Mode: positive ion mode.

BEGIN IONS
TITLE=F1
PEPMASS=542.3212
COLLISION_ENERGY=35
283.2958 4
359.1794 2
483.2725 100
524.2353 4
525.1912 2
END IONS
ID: Tentatively the lipid LPC 18:2 (C26H50NO7P, [M+Na]+). Another ion of the same compound would help confirm this. Confidence 0.69. Eluted at 4840 s.

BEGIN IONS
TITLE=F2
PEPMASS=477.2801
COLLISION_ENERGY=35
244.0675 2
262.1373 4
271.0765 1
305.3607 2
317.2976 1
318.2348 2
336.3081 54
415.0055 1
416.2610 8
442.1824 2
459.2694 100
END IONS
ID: Tentative composition C23H43NO7P+. The selected precursor is its M+1 isotope peak. Eluted at 4490 s.

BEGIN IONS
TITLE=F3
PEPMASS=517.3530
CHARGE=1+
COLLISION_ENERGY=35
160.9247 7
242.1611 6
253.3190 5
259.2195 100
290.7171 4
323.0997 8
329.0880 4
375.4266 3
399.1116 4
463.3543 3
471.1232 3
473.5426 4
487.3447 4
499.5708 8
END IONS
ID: Tentative composition C32H45N4O2+. Another ion of the same compound would help confirm this. Some main peaks are unassigned, so the spectrum may be mixed. Eluted at 4461 s.

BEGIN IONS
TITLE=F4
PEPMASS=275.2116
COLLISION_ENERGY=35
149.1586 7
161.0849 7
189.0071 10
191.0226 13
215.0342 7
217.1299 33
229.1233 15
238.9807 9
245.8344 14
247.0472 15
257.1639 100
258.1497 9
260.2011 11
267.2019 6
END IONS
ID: Tentative composition C17H27N2O+. Another ion of the same compound would help confirm this. Some main peaks are unassigned, so the spectrum may be mixed. Eluted at 4826 s.

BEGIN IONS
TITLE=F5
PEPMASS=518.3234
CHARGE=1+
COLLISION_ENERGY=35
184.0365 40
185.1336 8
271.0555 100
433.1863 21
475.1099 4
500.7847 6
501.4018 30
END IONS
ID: Formula candidates: C26H49NO7P+ (57% of fragment height). Eluted at 4514 s.

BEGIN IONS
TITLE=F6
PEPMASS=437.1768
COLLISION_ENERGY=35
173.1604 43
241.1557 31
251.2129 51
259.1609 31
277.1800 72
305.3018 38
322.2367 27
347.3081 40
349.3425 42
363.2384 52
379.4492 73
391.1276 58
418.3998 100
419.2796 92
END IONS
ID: No confident match or formula. Eluted at 4602 s.

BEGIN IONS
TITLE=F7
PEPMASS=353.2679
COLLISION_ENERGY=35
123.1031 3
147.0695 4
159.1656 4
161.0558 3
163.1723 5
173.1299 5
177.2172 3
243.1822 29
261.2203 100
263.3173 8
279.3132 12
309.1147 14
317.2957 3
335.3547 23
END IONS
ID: Formula candidates: C21H37O4+ (21% of fragment height). Eluted at 4406 s.

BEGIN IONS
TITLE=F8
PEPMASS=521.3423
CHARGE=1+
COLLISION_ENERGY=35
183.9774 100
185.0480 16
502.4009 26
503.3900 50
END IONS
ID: Tentatively the lipid LPC 18:2 (C26H50NO7P, [M+H]+). The selected precursor is its M+1 isotope peak. Confidence 0.51. Eluted at 4845 s.

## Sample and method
Listed for the study as a whole: Petroselinum crispum, blank sample
MS platform: LTQ-FT (Thermo Fisher Scientific)
This injection: tissue: shoot; treatment: greenhouse grown, 34S labeled; cultivar: Paramount
Project: LC-MS analysis of parsley
